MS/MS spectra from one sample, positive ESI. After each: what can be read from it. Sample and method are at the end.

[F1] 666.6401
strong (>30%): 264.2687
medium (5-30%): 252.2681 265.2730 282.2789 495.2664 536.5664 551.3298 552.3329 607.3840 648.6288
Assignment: Likely the lipid Cer 42:1;O3 (C42H83NO4, [M+H]+). Confidence 0.75. RT 661 s.
Peak assignments: 252.2681 = C17H34N+ | 264.2687 = C18H34N+ | 282.2789 = C18H36NO+ | 648.6288 = C42H82NO3+

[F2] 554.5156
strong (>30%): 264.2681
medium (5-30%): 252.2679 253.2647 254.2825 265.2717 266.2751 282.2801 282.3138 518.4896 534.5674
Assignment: Likely the lipid Cer 34:1;O3 (C34H67NO4, [M+H]+). Confidence 0.75. RT 724 s.
Peak assignments: 252.2679 = C17H34N+ | 254.2825 = C17H36N+ | 264.2681 = C18H34N+ | 282.2801 = C18H36NO+ | 282.3138 = C19H40N+ | 518.4896 = C34H64NO2+

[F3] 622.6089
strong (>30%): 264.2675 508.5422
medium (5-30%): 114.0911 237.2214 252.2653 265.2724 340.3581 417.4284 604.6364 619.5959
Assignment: Best ion formula, uncertain: C40H80NO3+. A better scan would help confirm this. RT 758 s.

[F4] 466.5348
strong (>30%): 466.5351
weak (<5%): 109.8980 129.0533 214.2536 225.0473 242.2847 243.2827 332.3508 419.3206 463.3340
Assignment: Best ion formula, uncertain: C32H68N+. RT 724 s.

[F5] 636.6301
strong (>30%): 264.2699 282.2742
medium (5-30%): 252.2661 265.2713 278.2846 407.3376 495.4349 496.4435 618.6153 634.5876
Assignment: Likely formula C41H81NO3 ([M+H]+, ion C41H82NO3+). Some main peaks are unassigned, so the spectrum may be mixed. RT 665 s.

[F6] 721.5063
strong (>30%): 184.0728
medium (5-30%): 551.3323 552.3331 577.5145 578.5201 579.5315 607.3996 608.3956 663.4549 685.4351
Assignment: Best ion formula, uncertain: C44H70N2O4P+. This ion alone may not settle the call. Confidence 0.74. RT 637 s.
Peak assignments: 552.3331 = C34H49O4P+• | 578.5201 = C39H66N2O+• | 607.3996 = C37H56N2O3P+ | 608.3956 = C38H57O4P+• | 663.4549 = C42H64O4P+

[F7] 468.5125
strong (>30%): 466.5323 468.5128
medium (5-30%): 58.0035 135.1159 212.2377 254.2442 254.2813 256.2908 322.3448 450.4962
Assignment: Best ion formula, uncertain: C31H66NO+. A better scan would help confirm this. Some main peaks are unassigned, so the spectrum may be mixed. RT 633 s.

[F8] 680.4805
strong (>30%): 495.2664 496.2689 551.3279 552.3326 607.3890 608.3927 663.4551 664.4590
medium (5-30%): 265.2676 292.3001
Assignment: Best ion formula, uncertain: C42H67NO4P+. Likely class: Organic phosphoric acids and derivatives. Confidence 0.64. RT 638 s.
Peak assignments: 292.3001 = C20H38N+ | 495.2664 = C30H40O4P+ | 551.3279 = C34H48O4P+ | 552.3326 = C34H49O4P+• | 607.3890 = C38H56O4P+ | 663.4551 = C42H64O4P+ | 664.4590 = C42H65O4P+•

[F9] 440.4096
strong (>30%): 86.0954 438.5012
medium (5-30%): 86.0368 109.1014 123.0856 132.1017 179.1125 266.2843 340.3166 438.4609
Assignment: Best ion formula, uncertain: C27H54NO3+. Some main peaks are unassigned, so the spectrum may be mixed. RT 639 s.

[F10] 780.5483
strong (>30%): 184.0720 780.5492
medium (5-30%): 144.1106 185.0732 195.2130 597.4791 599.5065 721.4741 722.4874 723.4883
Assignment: Best ion formula, uncertain: C44H79NO8P+. A better scan would help confirm this. Confidence 0.59. RT 720 s.
Peak assignments: 722.4874 = C41H71O8P+• | 780.5492 = C44H79NO8P+ (precursor)

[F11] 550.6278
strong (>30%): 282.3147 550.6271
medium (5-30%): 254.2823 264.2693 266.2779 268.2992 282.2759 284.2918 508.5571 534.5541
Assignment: Best ion formula, uncertain: C38H80N+. RT 714 s.

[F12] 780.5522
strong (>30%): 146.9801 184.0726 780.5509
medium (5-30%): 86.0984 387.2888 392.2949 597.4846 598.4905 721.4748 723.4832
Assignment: Likely formula C44H78NO8P ([M+H]+, ion C44H79NO8P+). Likely class: Glycerophospholipids. Confidence 0.88. RT 688 s.
Peak assignments: 387.2888 = C25H39O3+ | 392.2949 = C27H38NO+ | 721.4748 = C41H70O8P+ | 723.4832 = C40H70NO8P+• | 780.5509 = C44H79NO8P+ (precursor)

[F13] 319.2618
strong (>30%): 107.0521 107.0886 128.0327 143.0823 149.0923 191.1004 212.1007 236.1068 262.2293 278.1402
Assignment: No confident match or formula. RT 672 s.

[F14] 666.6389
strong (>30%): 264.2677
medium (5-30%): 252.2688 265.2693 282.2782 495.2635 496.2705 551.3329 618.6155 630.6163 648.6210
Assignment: Likely the lipid Cer 42:1;O3 (C42H83NO4, [M+H]+). Confidence 0.75. RT 637 s.
Peak assignments: 252.2688 = C17H34N+ | 264.2677 = C18H34N+ | 282.2782 = C18H36NO+ | 618.6155 = C41H80NO2+ | 630.6163 = C42H80NO2+

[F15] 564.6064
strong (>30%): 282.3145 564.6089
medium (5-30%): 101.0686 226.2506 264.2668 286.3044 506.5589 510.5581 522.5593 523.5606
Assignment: Best ion formula, uncertain: C38H78NO+. A better scan would help confirm this. Some main peaks are unassigned, so the spectrum may be mixed. RT 663 s.

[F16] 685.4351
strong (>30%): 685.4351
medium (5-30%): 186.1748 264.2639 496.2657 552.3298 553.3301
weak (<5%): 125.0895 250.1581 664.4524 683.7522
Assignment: Composition C42H63NaO4P+; not identified further. This ion alone may not settle the call. RT 637 s.

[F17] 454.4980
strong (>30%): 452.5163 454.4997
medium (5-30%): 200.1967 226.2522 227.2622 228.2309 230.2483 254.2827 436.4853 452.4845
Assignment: Best ion formula, uncertain: C30H64NO+. RT 696 s.

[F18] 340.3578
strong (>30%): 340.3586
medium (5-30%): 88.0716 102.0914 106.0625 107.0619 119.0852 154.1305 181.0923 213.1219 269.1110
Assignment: Best ion formula, uncertain: C22H46NO+. A better scan would help confirm this. Some main peaks are unassigned, so the spectrum may be mixed. RT 645 s.

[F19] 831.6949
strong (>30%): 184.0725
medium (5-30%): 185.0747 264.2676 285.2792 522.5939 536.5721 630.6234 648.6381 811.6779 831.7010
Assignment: Likely the lipid SM 42:1;O3 (C47H95N2O7P, [M+H]+). Confidence 0.75. RT 746 s.
Peak assignments: 264.2676 = C18H34N+ | 285.2792 = C18H37O2+ | 522.5939 = C36H76N+ | 831.7010 = C47H96N2O7P+ (precursor)

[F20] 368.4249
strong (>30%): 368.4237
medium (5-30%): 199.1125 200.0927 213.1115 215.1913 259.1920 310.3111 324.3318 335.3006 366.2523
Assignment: Best ion formula, uncertain: C25H54N+. Some main peaks are unassigned, so the spectrum may be mixed. RT 745 s.

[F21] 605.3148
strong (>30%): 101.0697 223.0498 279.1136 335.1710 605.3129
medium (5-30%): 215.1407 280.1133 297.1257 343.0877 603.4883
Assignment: Tentatively Bis (2,4-di-tert-butylphenyl) pentaerythritol diphosphite, CC(C)(C)c1ccc(OP2OCC3(CO2)COP(Oc2ccc(C(C)(C)C)cc2C(C)(C)C)OC3)c(C(C)(C)C)c1 (C33H50O6P2, [M+H]+). RT 683 s.

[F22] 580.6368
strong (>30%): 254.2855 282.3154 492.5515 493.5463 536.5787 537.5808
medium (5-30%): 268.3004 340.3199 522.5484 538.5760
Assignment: Best ion formula, uncertain: C39H82NO+. A better scan would help confirm this. RT 704 s.

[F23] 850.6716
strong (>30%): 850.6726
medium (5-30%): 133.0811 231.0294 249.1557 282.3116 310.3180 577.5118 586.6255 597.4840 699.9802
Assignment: Composition C48H93NNaO9+; not identified further. This ion alone may not settle the call. RT 685 s.

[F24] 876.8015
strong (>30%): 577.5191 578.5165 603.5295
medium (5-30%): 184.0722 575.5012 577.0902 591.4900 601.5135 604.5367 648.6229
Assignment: Composition C55H106NO6+; not identified further. RT 729 s.

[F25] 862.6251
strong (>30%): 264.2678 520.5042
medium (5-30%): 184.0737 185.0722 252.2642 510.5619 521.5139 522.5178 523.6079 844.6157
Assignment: Likely formula C46H87NO13 ([M+H]+, ion C46H88NO13+). Likely class: Sphingolipids. Confidence 0.99. RT 636 s.
Peak assignments: 264.2678 = C18H34N+ | 510.5619 = C34H72NO+ | 844.6157 = C46H86NO12+

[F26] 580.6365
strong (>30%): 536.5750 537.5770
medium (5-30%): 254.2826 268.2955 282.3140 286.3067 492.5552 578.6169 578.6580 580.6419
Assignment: Best ion formula, uncertain: C39H82NO+. A better scan would help confirm this. Confidence 0.77. RT 738 s.
Peak assignments: 254.2826 = C17H36N+ | 282.3140 = C19H40N+ | 536.5750 = C36H74NO+ | 580.6419 = C39H82NO+ (precursor)

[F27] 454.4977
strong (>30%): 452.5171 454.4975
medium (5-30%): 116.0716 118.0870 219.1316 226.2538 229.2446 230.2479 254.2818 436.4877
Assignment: Best ion formula, uncertain: C30H64NO+. RT 728 s.

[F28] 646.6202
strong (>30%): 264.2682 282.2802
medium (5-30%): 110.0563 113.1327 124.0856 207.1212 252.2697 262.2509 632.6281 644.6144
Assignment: Fragments with one fitting formula: 113.1327 C8H17+. RT 702 s.

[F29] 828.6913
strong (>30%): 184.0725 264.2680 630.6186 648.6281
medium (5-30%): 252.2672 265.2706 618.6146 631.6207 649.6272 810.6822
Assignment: Neutral losses: H2O to 810.6822, C6H12O6 to 648.6281. RT 721 s.

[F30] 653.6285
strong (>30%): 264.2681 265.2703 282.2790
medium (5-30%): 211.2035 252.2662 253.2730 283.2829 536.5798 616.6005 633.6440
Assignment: A weak lead: Cer 41:1;O3, C41H81NO4, [M+H]+. What was isolated is the M+1 isotope of that ion. Confidence 0.60. RT 752 s.

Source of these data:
Source given for the study: Pseudomonas aeruginosa group
Mass spectrometer: maXis
Material: sputum culture in artificial CF medium
Setting: pH 5.5
Project: WinCF pH Experiments
